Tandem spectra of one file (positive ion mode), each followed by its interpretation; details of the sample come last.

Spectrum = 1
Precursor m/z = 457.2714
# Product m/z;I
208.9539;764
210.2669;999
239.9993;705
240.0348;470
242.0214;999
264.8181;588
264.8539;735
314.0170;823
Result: Composition C26H42KO4+; not identified further. Another ion of the same compound would help confirm this. Some main peaks are unassigned, so the spectrum may be mixed. Retention time: 664 s. Collision energy 15.

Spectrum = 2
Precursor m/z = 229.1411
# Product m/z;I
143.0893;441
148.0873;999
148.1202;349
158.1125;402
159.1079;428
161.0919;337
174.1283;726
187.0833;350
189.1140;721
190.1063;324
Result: Formula: undetermined. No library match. Retention time: 676 s. Collision energy 15.

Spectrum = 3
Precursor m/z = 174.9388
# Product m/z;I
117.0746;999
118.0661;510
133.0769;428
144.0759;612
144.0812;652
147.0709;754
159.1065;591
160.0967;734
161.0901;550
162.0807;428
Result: Formula: undetermined. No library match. The spectrum may be mixed. Retention time: 679 s. Collision energy 15.

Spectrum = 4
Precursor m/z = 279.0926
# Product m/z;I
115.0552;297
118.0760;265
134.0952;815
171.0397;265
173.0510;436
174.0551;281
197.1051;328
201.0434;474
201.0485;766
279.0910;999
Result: Composition C18H16OP+; not identified further. This scan alone may not settle the call. Some main peaks are unassigned, so the spectrum may be mixed. Retention time: 685 s. Collision energy 15.

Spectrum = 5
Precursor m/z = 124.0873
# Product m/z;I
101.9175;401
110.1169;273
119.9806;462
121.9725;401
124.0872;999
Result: Ion formula probably C6H10N3+. This scan alone may not settle the call. Some main peaks are unassigned, so the spectrum may be mixed. Retention time: 686 s. Collision energy 15.

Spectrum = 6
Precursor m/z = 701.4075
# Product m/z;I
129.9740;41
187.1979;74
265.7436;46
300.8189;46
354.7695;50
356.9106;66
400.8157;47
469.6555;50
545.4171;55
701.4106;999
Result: Ion formula probably C42H63KO4P+. Another ion of the same compound would help confirm this. Retention time: 687 s. Collision energy 15.

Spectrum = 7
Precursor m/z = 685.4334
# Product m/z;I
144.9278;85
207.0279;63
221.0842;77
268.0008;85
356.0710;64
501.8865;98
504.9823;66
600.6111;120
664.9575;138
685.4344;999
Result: Ion formula probably C42H63NaO4P+. Another ion of the same compound would help confirm this. Retention time: 688 s. Collision energy 15.

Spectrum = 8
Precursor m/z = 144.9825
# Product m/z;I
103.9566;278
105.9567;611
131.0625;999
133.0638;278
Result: Ion formula probably C5H2N2NaS+. This scan alone may not settle the call. Some main peaks are unassigned, so the spectrum may be mixed. Retention time: 693 s. Collision energy 15.

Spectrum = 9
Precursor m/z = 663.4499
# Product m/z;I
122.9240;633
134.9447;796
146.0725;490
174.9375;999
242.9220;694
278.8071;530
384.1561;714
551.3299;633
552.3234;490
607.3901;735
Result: Ion formula probably C42H64O4P+. This scan alone may not settle the call. Some main peaks are unassigned, so the spectrum may be mixed. Retention time: 693 s. Collision energy 15.

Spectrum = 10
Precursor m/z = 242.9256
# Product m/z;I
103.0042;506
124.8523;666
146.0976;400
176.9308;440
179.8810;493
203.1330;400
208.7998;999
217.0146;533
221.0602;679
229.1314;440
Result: Formula: undetermined. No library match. Retention time: 694 s. Collision energy 15.

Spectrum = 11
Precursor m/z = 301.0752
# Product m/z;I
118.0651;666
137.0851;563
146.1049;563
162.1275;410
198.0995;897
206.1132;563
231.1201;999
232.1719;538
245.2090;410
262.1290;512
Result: Composition C18H15NaOP+; not identified further. Another ion of the same compound would help confirm this. Some main peaks are unassigned, so the spectrum may be mixed. The spectrum may be mixed. Retention time: 701 s. Collision energy 15.

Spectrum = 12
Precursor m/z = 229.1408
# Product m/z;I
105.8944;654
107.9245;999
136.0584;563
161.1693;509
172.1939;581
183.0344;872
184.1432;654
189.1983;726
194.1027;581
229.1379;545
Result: Losses from the precursor: H2O + NH3 to 194.1027. Formula: undetermined. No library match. Retention time: 706 s. Collision energy 15.

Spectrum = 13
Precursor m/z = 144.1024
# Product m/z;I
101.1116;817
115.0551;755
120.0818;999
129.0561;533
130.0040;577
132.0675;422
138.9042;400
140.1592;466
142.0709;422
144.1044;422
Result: Ion formula probably C7H14NO2+. This scan alone may not settle the call. Some main peaks are unassigned, so the spectrum may be mixed. Retention time: 714 s. Collision energy 15.

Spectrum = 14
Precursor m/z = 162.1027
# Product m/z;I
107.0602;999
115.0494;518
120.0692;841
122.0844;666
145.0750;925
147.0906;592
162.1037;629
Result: Ion formula probably C9H12N3+. The spectrum may be mixed. Retention time: 721 s. Collision energy 15.
Ranked candidates for C9H11N3 [M+H]+: 14% 3,5,12-triazatricyclo[7.2.1.02,7]dodeca-2,4,6-triene, c1ncc2c(n1)C1CCC(C2)N1 | 5% 4,5,12-triazatricyclo[7.2.1.02,7]dodeca-2,4,6-triene, c1nncc2c1CC1CCC2N1 | 4% 6-[(1E,3E)-4-aminobuta-1,3-dienyl]pyridin-2-amine, NC=CC=Cc1cccc(N)n1 | 77% none of these
Peak assignments: 107.0602 = C6H7N2+ (loss of C3H5N) | 145.0750 = C9H9N2+ (loss of NH3) | 162.1037 = precursor

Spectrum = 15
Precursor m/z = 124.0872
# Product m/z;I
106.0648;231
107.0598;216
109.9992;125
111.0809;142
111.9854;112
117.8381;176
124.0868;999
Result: Composition C6H10N3+; not identified further. This scan alone may not settle the call. Retention time: 722 s. Collision energy 15.

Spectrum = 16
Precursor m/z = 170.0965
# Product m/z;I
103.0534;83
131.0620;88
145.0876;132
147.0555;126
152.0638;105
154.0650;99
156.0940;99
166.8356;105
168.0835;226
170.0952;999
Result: Ion formula probably C12H12N+. This scan alone may not settle the call. Retention time: 723 s. Collision energy 15.

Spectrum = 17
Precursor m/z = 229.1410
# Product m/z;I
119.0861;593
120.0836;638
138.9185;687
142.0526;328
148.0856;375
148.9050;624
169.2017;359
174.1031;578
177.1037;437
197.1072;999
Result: Formula: undetermined. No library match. Retention time: 727 s. Collision energy 15.

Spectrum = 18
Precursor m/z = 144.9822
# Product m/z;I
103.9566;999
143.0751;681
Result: Ion formula probably C5H2N2NaS+. This scan alone may not settle the call. Retention time: 729 s. Collision energy 15.

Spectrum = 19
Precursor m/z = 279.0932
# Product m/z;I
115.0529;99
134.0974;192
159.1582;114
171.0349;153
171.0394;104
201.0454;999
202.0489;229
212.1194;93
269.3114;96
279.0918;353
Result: Tentatively Triphenylphosphine oxide, O=P(c1ccccc1)(c1ccccc1)c1ccccc1 (C18H15OP, [M+H]+). Class: Benzene and substituted derivatives. Retention time: 731 s. Collision energy 15.
Ranked candidates for C18H15OP [M+H]+: 62% Triphenylphosphine oxide, O=P(c1ccccc1)(c1ccccc1)c1ccccc1 | 38% none of these
Peak assignments: 201.0454 = C12H10OP+ (loss of C6H6) | 279.0918 = precursor

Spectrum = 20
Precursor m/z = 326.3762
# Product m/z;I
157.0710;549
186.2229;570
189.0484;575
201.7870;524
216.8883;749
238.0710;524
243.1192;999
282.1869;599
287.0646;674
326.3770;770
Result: Ion formula probably C22H48N+. This scan alone may not settle the call. Some main peaks are unassigned, so the spectrum may be mixed. The spectrum may be mixed. Retention time: 734 s. Collision energy 15.

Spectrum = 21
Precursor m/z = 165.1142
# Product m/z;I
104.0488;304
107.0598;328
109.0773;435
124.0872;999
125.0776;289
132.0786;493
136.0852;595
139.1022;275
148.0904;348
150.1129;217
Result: Ion formula probably C8H13N4+. This scan alone may not settle the call. The spectrum may be mixed. Retention time: 736 s. Collision energy 15.

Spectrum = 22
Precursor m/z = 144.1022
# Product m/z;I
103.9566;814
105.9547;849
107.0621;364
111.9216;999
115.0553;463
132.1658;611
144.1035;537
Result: Ion formula probably C7H14NO2+. Some main peaks are unassigned, so the spectrum may be mixed. Retention time: 739 s. Collision energy 15.

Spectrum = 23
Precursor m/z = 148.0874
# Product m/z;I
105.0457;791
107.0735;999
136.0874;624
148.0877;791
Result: Ion formula probably C8H10N3+. This scan alone may not settle the call. The spectrum may be mixed. Retention time: 749 s. Collision energy 15.
Peak assignments: 105.0457 = C6H5N2+ (loss of C2H5N) | 148.0877 = precursor

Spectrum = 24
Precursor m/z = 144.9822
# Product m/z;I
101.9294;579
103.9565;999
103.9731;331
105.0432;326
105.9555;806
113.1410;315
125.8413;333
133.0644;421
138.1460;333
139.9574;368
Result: Ion formula probably C5H2N2NaS+. This scan alone may not settle the call. Some main peaks are unassigned, so the spectrum may be mixed. Retention time: 750 s. Collision energy 15.

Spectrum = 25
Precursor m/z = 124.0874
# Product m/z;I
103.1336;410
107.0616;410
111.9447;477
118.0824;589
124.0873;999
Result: Composition C6H10N3+; not identified further. This scan alone may not settle the call. Some main peaks are unassigned, so the spectrum may be mixed. Retention time: 754 s. Collision energy 15.

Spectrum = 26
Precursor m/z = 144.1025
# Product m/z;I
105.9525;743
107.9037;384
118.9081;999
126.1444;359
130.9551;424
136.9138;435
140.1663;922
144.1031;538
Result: Composition C7H14NO2+; not identified further. This scan alone may not settle the call. Some main peaks are unassigned, so the spectrum may be mixed. Retention time: 762 s. Collision energy 15.

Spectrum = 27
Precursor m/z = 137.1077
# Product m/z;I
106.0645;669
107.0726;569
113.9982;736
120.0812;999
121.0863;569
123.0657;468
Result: Ion C8H13N2+, likely [M+H]+ of C8H12N2; structure open. The spectrum may be mixed. Retention time: 763 s. Collision energy 15.
Ranked candidates for C8H12N2 [M+H]+: 16% (2,4-dimethylphenyl)hydrazine, Cc1ccc(NN)c(C)c1 | 84% none of these
Peak assignments: 106.0645 = C7H8N+ (loss of CH5N) | 120.0812 = C8H10N+ (loss of NH3)

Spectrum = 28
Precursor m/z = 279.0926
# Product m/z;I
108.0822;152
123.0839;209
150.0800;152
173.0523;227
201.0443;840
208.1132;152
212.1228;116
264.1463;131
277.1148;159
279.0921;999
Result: Composition C18H16OP+; not identified further. Some main peaks are unassigned, so the spectrum may be mixed. Retention time: 764 s. Collision energy 15.

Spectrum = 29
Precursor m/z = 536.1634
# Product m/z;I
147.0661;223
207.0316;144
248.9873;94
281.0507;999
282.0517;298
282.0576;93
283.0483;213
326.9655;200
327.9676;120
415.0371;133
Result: Likely siloxane background ion. Retention time: 767 s. Collision energy 15.

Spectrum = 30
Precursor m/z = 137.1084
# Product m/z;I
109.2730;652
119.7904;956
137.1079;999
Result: Ion formula probably C8H13N2+. This scan alone may not settle the call. The spectrum may be mixed. Retention time: 779 s. Collision energy 15.

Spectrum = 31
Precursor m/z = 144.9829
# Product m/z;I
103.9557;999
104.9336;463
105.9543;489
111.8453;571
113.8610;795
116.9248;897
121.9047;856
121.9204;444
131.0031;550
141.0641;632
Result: Ion formula probably C5H2N2NaS+. This scan alone may not settle the call. Some main peaks are unassigned, so the spectrum may be mixed. Retention time: 781 s. Collision energy 15.

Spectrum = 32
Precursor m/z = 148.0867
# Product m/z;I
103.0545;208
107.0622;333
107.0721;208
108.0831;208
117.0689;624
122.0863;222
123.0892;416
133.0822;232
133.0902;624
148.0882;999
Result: Ion formula probably C8H10N3+. This scan alone may not settle the call. Some main peaks are unassigned, so the spectrum may be mixed. The spectrum may be mixed. Retention time: 783 s. Collision energy 15.

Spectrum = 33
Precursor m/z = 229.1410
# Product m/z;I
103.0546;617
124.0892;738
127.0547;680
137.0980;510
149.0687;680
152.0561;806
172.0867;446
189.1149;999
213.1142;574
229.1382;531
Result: Formula: undetermined. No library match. Retention time: 791 s. Collision energy 15.

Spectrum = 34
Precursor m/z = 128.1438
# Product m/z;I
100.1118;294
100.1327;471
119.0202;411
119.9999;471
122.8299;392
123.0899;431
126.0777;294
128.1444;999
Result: Composition C8H18N+; not identified further. This scan alone may not settle the call. Some main peaks are unassigned, so the spectrum may be mixed. Retention time: 794 s. Collision energy 15.

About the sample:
Acquired on: Waters SYNAPT G2-S
